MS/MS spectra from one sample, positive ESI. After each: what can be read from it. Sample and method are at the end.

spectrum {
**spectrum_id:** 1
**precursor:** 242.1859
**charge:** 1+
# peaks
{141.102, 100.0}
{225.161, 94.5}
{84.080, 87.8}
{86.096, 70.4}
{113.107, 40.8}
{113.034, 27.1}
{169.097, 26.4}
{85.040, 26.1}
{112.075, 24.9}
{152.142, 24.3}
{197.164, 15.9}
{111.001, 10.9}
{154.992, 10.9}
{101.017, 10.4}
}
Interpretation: C12H24N3O2+; most likely C12H23N3O2 as [M+H]+. No structure assigned. Confidence 0.72. Retention 143 s.
Possible structures for C12H23N3O2 [M+H]+ (probability): 3-(4-aminobutyl)-6-(2-methylpropyl)piperazine-2,5-dione, CC(C)CC1NC(=O)C(CCCCN)NC1=O (34%); 3-(4-aminobutyl)-6-[(2S)-butan-2-yl]piperazine-2,5-dione, CCC(C)C1NC(=O)C(CCCCN)NC1=O (in silico) (12%); something else (54%)
Fragment ions: 84.080 = C5H10N+; 85.040 = C3H5N2O+; 86.096 = C5H12N+; 112.075 = C6H10NO+; 113.034 = C4H5N2O2+; 113.107 = C6H13N2+; 141.102 = C7H13N2O+; 152.142 = C10H18N+ (C2H6N2O2 lost); 169.097 = C8H13N2O2+ (C4H11N lost); 197.164 = C11H21N2O+ (CH3NO lost)

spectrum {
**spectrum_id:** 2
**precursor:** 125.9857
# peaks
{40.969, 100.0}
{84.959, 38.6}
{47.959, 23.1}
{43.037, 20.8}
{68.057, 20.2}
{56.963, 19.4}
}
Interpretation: Likely inorganic or metal-containing ion. Confidence 0.80. Retention 131 s.

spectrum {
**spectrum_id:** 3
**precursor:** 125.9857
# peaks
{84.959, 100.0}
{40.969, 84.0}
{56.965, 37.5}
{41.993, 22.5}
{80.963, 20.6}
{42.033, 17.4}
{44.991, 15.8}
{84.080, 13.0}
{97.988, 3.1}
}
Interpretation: Likely inorganic or metal-containing ion. Confidence 0.80. Retention 130 s.

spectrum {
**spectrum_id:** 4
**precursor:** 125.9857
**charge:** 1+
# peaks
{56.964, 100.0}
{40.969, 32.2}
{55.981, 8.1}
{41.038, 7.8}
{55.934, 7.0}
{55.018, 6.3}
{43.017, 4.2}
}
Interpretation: Likely inorganic or metal-containing ion. A better scan would help confirm this. Confidence 0.78. Retention 141 s.

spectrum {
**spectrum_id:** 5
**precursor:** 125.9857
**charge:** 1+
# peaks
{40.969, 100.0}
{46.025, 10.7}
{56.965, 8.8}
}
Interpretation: Likely inorganic or metal-containing ion. Confidence 0.65. Retention 138 s.

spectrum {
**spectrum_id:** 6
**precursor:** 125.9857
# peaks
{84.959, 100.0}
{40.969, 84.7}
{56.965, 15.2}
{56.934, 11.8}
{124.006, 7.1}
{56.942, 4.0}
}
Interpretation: Likely inorganic or metal-containing ion. Confidence 0.80. Retention 153 s.

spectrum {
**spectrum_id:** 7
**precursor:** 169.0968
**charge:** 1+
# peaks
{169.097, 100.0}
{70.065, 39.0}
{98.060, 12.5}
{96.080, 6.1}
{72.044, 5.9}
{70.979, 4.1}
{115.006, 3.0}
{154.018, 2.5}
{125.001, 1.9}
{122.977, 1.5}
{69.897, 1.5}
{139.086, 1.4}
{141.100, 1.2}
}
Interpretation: Tentatively Cyclo(-Ala-Pro), CC1N=C(O)C2CCCN2C1=O (C8H12N2O2, [M+H]+). Class: Carboxylic acids and derivatives. Confidence 0.69. Retention 150 s.
Possible structures for C8H12N2O2 [M+H]+ (probability): Cyclo(-Ala-Pro), CC1N=C(O)C2CCCN2C1=O (69%); something else (31%)
Fragment ions: 70.065 = C4H8N+ (C4H5NO2 lost); 72.044 = C3H6NO+ (C5H7NO lost); 96.080 = C6H10N+ (C2H3NO2 lost); 98.060 = C5H8NO+ (C3H5NO lost); 169.097 = C8H13N2O2+ precursor

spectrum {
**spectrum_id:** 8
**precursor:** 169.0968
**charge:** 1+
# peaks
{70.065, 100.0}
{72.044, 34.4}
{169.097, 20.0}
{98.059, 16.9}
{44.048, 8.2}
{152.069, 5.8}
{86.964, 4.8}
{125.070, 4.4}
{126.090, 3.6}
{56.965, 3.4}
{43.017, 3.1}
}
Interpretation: Tentatively Cyclo(-Ala-Pro), CC1N=C(O)C2CCCN2C1=O (C8H12N2O2, [M+H]+). Confidence 0.66. Retention 150 s.
Possible structures for C8H12N2O2 [M+H]+ (probability): Cyclo(-Ala-Pro), CC1N=C(O)C2CCCN2C1=O (66%); something else (34%)
Fragment ions: 44.048 = C2H6N+; 70.065 = C4H8N+ (C4H5NO2 lost); 72.044 = C3H6NO+ (C5H7NO lost); 98.059 = C5H8NO+ (C3H5NO lost); 125.070 = C6H9N2O+ (C2H4O lost); 169.097 = C8H13N2O2+ precursor

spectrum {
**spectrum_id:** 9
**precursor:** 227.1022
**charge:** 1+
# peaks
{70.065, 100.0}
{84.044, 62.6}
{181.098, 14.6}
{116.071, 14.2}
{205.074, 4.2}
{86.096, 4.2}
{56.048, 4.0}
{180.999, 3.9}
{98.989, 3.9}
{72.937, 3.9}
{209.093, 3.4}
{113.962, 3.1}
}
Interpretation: [M+H]+ of C10H14N2O4; a weak lead is Cyclo(Pro-Glu), O=C(O)CCC1NC(=O)C2CCCN2C1=O or something close to it. Confidence 0.61. Retention 152 s.
Possible structures for C10H14N2O4 [M+H]+ (probability): Cyclo(Pro-Glu), O=C(O)CCC1NC(=O)C2CCCN2C1=O (61%); CC(C(=O)O)N1CC(=O)N2CCCC2C1=O (4%); something else (35%)
Fragment ions: 70.065 = C4H8N+; 84.044 = C4H6NO+; 86.096 = C5H12N+; 116.071 = C5H10NO2+

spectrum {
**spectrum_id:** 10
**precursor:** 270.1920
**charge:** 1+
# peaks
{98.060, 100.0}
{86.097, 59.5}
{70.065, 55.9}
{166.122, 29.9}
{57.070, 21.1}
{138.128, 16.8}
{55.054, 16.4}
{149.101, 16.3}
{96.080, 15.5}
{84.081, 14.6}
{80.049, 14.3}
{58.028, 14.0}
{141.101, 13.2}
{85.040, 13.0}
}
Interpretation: [M+H]+ of C12H23N5O2; a weak lead is cyclo(L-Leu-Arg), CC(C)CC1NC(=O)C(CCCNC(=N)N)NC1=O or something close to it. Class: Carboxylic acids and derivatives. A better scan would help confirm this. Confidence 0.51. Retention 146 s.
Possible structures for C12H23N5O2 [M+H]+ (probability): cyclo(L-Leu-Arg), CC(C)CC1NC(=O)C(CCCNC(=N)N)NC1=O (39%); CCC(C)C1NC(=O)C(CCCNC(=N)N)NC1=O (in silico) (6%); something else (55%)
Fragment ions: 55.054 = C4H7+; 57.070 = C4H9+; 58.028 = C2H4NO+; 70.065 = C4H8N+; 80.049 = C5H6N+; 84.081 = C5H10N+; 85.040 = C3H5N2O+; 86.097 = C5H12N+; 96.080 = C6H10N+; 98.060 = C5H8NO+; 138.128 = C9H16N+; 166.122 = C10H16NO+

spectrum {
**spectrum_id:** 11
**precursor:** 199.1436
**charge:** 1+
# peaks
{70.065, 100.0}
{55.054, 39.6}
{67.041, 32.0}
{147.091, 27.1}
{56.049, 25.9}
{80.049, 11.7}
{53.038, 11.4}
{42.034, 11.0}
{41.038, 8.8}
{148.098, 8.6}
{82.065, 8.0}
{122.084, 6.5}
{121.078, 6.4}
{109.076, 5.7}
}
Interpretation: C10H19N2O2+; most likely C10H18N2O2 as [M+H]+. No structure assigned. Confidence 0.74. Retention 137 s.
Fragment ions: 41.038 = C3H5+; 42.034 = C2H4N+; 53.038 = C4H5+; 55.054 = C4H7+; 56.049 = C3H6N+; 70.065 = C4H8N+; 80.049 = C5H6N+; 82.065 = C5H8N+; 109.076 = C6H9N2+ (C4H10O2 lost); 147.091 = C9H11N2+ (CH8O2 lost)

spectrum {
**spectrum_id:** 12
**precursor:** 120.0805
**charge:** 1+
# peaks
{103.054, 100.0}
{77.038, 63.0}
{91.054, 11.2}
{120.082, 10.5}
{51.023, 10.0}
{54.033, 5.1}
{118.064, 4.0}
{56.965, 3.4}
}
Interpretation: Composition C8H10N+; not identified further. A better scan would help confirm this. Confidence 0.98. Retention 143 s.
Fragment ions: 51.023 = C4H3+ (C4H7N lost); 54.033 = C3H4N+ (C5H6 lost); 77.038 = C6H5+ (C2H5N lost); 91.054 = C7H7+ (CH3N lost); 103.054 = C8H7+ (NH3 lost); 120.082 = C8H10N+ precursor

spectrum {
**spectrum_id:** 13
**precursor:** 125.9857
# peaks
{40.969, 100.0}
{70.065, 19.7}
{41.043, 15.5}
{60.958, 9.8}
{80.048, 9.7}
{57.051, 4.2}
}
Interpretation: Likely inorganic or metal-containing ion. A better scan would help confirm this. Confidence 0.78. Retention 133 s.

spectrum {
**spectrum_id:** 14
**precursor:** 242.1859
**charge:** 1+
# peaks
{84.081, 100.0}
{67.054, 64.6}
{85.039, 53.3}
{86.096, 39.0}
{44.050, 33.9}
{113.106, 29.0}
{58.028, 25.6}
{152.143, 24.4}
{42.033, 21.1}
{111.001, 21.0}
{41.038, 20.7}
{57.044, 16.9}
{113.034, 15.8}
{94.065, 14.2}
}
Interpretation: Tentative composition C12H24N3O2+. Confidence 0.51. Retention 142 s.
Fragment ions: 41.038 = C3H5+; 42.033 = C2H4N+; 44.050 = C2H6N+; 58.028 = C2H4NO+; 67.054 = C5H7+; 84.081 = C5H10N+; 85.039 = C3H5N2O+; 86.096 = C5H12N+; 94.065 = C6H8N+; 113.034 = C4H5N2O2+; 152.143 = C10H18N+ (C2H6N2O2 lost)

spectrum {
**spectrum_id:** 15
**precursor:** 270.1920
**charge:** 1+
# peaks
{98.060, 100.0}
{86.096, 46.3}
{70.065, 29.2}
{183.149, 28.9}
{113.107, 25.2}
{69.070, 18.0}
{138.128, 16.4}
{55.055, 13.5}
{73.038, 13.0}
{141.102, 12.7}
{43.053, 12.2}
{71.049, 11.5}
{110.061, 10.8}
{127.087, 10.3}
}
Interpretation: Tentative composition C12H24N5O2+. Class: Carboxylic acids and derivatives. Confidence 0.58. Retention 149 s.
Possible structures for C12H23N5O2 [M+H]+ (probability): cyclo(L-Leu-Arg), CC(C)CC1NC(=O)C(CCCNC(=N)N)NC1=O (38%); something else (62%)
Fragment ions: 43.053 = C3H7+; 55.055 = C4H7+; 69.070 = C5H9+; 70.065 = C4H8N+; 71.049 = C4H7O+; 86.096 = C5H12N+; 98.060 = C5H8NO+; 110.061 = C6H8NO+; 113.107 = C6H13N2+; 127.087 = C6H11N2O+; 138.128 = C9H16N+; 141.102 = C7H13N2O+; 183.149 = C10H19N2O+ (C2H5N3O lost)

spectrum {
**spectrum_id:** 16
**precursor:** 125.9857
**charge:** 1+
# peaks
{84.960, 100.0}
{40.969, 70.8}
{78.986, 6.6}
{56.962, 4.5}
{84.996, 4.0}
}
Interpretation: Likely inorganic or metal-containing ion. Confidence 0.80. Retention 138 s.

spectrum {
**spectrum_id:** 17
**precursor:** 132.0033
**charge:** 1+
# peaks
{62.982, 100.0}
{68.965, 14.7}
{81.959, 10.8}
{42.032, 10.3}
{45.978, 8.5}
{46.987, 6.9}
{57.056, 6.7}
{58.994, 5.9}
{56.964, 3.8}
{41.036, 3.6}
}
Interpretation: Likely inorganic or metal-containing ion. Confidence 0.80. Retention 134 s.

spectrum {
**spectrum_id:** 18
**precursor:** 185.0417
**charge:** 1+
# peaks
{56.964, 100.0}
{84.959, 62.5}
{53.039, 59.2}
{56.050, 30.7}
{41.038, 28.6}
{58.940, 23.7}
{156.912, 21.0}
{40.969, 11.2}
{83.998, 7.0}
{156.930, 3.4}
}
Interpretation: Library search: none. No formula scored well. By mass alone: 53.039 C4H5+, 41.038 C3H5+. Retention 144 s.

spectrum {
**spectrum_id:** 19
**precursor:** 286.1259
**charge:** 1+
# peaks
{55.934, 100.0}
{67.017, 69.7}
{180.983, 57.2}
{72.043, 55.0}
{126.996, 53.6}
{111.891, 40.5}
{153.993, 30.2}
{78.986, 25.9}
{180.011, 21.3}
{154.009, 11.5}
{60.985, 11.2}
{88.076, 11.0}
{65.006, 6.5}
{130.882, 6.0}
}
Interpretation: Composition C11H21NNaO6+; not identified further. Another ion of the same compound would help confirm this. Much of the strong signal is not assigned to this ion. Retention 141 s.

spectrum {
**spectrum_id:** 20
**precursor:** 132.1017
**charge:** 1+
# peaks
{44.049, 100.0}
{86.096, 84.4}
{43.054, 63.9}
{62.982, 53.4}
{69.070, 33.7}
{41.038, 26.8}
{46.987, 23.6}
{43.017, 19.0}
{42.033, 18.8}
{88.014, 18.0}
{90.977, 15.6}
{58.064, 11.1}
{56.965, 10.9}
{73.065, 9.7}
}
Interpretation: [M+H]+ of C6H13NO2; a weak lead is Leucine, CC(C)CC(N)C(=O)O or something close to it. Confidence 0.53. Retention 130 s.
Possible structures for C6H13NO2 [M+H]+ (probability): Leucine, CC(C)CC(N)C(=O)O (53%); Isoleucine, CCC(C)C(N)C(=O)O (10%); something else (37%)
Fragment ions: 41.038 = C3H5+ (C3H9NO2 lost); 42.033 = C2H4N+ (C4H10O2 lost); 43.017 = C2H3O+ (C4H11NO lost); 43.054 = C3H7+ (C3H7NO2 lost); 44.049 = C2H6N+ (C4H8O2 lost); 58.064 = C3H8N+ (C3H6O2 lost); 69.070 = C5H9+ (CH5NO2 lost); 73.065 = C4H9O+ (C2H5NO lost); 86.096 = C5H12N+ (CH2O2 lost)

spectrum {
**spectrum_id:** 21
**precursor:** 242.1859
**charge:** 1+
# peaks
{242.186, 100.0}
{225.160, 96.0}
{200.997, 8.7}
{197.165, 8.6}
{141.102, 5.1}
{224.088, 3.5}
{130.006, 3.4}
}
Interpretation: C12H24N3O2+; most likely C12H23N3O2 as [M+H]+. No structure assigned. Confidence 0.72. Retention 143 s.
Possible structures for C12H23N3O2 [M+H]+ (probability): 3-(4-aminobutyl)-6-(2-methylpropyl)piperazine-2,5-dione, CC(C)CC1NC(=O)C(CCCCN)NC1=O (18%); 3-(4-aminobutyl)-6-[(2S)-butan-2-yl]piperazine-2,5-dione, CCC(C)C1NC(=O)C(CCCCN)NC1=O (in silico) (4%); something else (78%)
Fragment ions: 141.102 = C7H13N2O+; 197.165 = C11H21N2O+ (CH3NO lost); 225.160 = C12H21N2O2+ (NH3 lost); 242.186 = C12H24N3O2+ precursor

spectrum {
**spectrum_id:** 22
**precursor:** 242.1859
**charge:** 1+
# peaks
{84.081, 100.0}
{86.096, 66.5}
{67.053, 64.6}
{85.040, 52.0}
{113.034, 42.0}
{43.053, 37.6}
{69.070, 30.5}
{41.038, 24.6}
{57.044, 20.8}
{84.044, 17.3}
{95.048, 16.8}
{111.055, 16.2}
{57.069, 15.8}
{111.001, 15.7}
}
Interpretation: Tentative composition C12H24N3O2+. Confidence 0.51. Retention 143 s.
Fragment ions: 41.038 = C3H5+; 43.053 = C3H7+; 57.069 = C4H9+; 67.053 = C5H7+; 69.070 = C5H9+; 84.044 = C4H6NO+; 84.081 = C5H10N+; 85.040 = C3H5N2O+; 86.096 = C5H12N+; 95.048 = C6H7O+; 111.055 = C5H7N2O+; 113.034 = C4H5N2O2+

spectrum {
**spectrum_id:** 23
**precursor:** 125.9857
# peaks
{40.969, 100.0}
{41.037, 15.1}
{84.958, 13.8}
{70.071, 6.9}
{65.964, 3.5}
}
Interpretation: Likely inorganic or metal-containing ion. Confidence 0.80. Retention 132 s.

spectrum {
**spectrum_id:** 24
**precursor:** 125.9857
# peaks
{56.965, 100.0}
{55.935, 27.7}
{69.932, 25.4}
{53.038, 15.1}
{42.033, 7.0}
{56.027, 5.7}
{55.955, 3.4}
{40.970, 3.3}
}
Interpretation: Likely inorganic or metal-containing ion. Confidence 0.65. Retention 146 s.

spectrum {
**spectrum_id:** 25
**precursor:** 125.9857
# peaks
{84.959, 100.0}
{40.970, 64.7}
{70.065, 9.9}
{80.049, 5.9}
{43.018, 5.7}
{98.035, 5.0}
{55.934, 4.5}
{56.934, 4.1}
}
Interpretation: Likely inorganic or metal-containing ion. Confidence 0.80. Retention 133 s.

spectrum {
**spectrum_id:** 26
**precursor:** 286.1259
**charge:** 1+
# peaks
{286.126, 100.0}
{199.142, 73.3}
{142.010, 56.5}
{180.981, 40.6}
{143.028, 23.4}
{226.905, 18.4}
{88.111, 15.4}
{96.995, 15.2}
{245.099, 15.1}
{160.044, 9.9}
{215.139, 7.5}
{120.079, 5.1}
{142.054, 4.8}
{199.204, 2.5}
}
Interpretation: Composition C11H21NNaO6+; not identified further. Another ion of the same compound would help confirm this. Retention 137 s.

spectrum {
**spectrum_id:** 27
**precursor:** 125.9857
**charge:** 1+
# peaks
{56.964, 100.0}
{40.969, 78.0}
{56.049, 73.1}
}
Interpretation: Likely inorganic or metal-containing ion. A better scan would help confirm this. Confidence 0.78. Retention 135 s.

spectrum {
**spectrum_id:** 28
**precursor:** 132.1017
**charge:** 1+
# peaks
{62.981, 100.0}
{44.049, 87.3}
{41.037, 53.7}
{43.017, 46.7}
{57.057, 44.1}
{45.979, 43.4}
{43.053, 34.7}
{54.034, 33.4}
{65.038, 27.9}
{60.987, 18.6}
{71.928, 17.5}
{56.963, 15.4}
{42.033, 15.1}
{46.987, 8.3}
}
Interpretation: Composition C6H14NO2+; not identified further. A better scan would help confirm this. Retention 130 s.

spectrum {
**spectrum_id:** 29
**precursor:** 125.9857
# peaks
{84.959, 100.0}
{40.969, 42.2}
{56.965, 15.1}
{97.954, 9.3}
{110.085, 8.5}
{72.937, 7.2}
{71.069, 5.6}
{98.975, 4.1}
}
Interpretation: Likely inorganic or metal-containing ion. Confidence 0.80. Retention 132 s.

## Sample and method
Sample origin: Aspergillus section Flavi
Acquired on: Agilent Quadrupole Time-of-Flight LC/MS
Time: 7 days
Material: agar culture plugs
Extract: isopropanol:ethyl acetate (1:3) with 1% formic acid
Medium: Czapek yeast agar (CYA)
Title: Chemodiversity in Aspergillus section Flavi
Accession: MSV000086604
